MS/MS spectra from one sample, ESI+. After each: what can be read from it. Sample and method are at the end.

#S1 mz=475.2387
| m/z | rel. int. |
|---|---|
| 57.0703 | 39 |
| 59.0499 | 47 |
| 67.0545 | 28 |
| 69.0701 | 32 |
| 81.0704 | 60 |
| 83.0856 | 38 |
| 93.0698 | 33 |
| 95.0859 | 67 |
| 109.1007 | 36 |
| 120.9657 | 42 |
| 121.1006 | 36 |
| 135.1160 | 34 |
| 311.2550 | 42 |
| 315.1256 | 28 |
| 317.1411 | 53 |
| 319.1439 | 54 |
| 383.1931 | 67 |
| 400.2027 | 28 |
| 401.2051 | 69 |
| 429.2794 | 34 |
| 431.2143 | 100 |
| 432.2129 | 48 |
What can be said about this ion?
Best ion formula, uncertain: C20H35N4O9+. The call may need more than this one scan. Confidence 0.57. Retention time: 33.3 min.
Annotated peaks: 432.2129 = C19H32N2O9+•; 431.2143 = C18H31N4O8+ (loss of C2H4O); 401.2051 = C17H29N4O7+ (loss of C3H6O2); 383.1931 = C17H27N4O6+ (loss of C3H8O3); 121.1006 = C9H13+; 109.1007 = C8H13+; 95.0859 = C7H11+; 93.0698 = C7H9+; 83.0856 = C6H11+; 81.0704 = C6H9+; 69.0701 = C5H9+; 67.0545 = C5H7+; 59.0499 = C3H7O+; 57.0703 = C4H9+

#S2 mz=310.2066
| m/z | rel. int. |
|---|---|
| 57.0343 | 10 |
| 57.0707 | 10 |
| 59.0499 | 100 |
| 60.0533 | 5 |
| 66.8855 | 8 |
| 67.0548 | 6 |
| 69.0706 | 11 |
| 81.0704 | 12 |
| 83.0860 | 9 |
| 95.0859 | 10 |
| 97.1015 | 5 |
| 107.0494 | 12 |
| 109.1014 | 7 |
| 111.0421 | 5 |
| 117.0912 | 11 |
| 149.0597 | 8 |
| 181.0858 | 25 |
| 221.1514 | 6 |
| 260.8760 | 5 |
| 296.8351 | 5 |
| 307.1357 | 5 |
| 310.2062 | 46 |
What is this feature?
Best ion formula, uncertain: C16H30NaO4+. What was isolated is the M+1 isotope of that ion. Confidence 0.57. Retention time: 33.3 min.

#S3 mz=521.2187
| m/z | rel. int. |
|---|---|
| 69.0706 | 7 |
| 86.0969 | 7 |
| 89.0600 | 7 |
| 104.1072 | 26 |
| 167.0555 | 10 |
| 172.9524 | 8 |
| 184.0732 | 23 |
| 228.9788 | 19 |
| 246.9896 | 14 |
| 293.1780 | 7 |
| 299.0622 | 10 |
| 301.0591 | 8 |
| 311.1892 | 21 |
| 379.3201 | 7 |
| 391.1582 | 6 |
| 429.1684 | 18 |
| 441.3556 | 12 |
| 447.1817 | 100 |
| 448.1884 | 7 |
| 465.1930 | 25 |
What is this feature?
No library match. Formula: undetermined. Low-mass fragments fit 104.1072 C5H14NO+, 89.0600 C4H9O2+, 86.0969 C5H12N+, 69.0706 C5H9+. Retention time: 33.4 min.

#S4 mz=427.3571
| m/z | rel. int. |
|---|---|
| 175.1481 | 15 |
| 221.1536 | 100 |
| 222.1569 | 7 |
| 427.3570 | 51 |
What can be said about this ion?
Likely formula C29H46O2 ([M+H]+, ion C29H47O2+). Confidence 0.84. Retention time: 33.4 min.
Annotated peaks: 427.3570 = C29H47O2+ precursor; 221.1536 = C14H21O2+; 175.1481 = C13H19+

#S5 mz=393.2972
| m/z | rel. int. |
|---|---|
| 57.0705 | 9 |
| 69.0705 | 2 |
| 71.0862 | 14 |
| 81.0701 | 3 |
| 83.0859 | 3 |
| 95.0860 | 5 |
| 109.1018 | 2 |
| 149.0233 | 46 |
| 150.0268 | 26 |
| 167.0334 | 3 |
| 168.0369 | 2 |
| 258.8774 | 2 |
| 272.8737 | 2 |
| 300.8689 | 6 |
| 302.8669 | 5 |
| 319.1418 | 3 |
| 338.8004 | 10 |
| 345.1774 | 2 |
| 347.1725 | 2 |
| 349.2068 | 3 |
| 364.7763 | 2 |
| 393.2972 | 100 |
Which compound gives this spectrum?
Likely formula C22H42O4 ([M+Na]+, ion C22H42NaO4+). Retention time: 33.3 min.

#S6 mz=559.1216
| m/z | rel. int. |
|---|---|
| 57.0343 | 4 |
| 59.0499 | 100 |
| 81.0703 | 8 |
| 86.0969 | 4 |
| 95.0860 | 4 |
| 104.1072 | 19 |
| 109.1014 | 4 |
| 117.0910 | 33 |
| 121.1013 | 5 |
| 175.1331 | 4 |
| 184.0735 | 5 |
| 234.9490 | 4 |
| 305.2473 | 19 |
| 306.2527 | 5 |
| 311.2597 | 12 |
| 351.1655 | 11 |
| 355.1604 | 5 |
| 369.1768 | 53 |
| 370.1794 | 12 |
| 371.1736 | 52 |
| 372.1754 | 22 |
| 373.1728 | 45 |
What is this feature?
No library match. Formula: undetermined. Low-mass fragments fit 104.1072 C5H14NO+, 81.0703 C6H9+, 59.0499 C3H7O+. Retention time: 33.4 min.

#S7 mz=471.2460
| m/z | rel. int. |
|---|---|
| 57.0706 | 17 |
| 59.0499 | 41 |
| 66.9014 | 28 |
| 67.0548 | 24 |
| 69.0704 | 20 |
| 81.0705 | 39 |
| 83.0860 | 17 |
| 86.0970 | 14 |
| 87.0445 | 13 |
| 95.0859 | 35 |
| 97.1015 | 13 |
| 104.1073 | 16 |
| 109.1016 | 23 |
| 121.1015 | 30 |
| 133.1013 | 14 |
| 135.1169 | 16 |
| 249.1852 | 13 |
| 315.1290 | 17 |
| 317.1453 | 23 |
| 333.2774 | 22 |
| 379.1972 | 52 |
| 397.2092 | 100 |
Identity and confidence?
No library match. Formula: undetermined. Low-mass fragments fit 135.1169 C10H15+, 133.1013 C10H13+, 121.1015 C9H13+, 109.1016 C8H13+, 104.1073 C5H14NO+, 97.1015 C7H13+, 95.0859 C7H11+, 87.0445 C4H7O2+, 86.0970 C5H12N+, 83.0860 C6H11+, 81.0705 C6H9+, 69.0704 C5H9+, 67.0548 C5H7+, 59.0499 C3H7O+, 57.0706 C4H9+. Retention time: 33.3 min.

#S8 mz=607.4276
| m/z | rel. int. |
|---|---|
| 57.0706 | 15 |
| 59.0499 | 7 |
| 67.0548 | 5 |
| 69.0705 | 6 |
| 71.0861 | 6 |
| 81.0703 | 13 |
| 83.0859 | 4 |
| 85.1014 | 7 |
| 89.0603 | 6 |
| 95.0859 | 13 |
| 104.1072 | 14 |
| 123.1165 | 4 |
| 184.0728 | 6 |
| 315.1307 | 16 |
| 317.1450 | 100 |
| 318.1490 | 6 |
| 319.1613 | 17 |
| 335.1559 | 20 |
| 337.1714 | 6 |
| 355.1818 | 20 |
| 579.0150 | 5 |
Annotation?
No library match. Formula: undetermined. Low-mass fragments fit 104.1072 C5H14NO+, 95.0859 C7H11+, 89.0603 C4H9O2+, 85.1014 C6H13+, 81.0703 C6H9+, 71.0861 C5H11+, 69.0705 C5H9+, 59.0499 C3H7O+, 57.0706 C4H9+. Retention time: 33.4 min.

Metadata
Organism or sample type: Bathymodiolus azoricus
Instrument: Q Exactive
Preparation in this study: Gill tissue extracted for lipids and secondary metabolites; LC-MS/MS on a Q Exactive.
Material: gill tissue
Data set: Bathymodiolus comp
Keywords: metabolomics
Repository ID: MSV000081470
